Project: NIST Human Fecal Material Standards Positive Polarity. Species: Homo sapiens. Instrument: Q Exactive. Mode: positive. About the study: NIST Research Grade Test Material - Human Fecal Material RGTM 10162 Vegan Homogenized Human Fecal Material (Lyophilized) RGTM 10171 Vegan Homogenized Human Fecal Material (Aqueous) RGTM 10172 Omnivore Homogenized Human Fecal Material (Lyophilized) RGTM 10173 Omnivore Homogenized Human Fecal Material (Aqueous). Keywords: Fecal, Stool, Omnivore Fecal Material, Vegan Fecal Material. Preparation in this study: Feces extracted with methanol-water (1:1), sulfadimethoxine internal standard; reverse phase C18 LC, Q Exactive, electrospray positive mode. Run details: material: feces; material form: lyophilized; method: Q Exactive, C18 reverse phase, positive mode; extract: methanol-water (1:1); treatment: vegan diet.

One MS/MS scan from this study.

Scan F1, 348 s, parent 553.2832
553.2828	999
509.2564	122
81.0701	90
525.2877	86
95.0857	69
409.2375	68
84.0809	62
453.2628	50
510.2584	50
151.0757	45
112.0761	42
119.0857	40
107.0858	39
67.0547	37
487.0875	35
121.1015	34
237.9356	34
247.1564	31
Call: Losses from the precursor: CO to 525.2877. Fragments with one fitting formula: 121.1015 C9H13+, 119.0857 C9H11+, 112.0761 C6H10NO+, 107.0858 C8H11+, 95.0857 C7H11+, 84.0809 C5H10N+, 81.0701 C6H9+, 67.0547 C5H7+. Often a marker: 84.0809 (lysine or pipecolate immonium); isomers are possible.
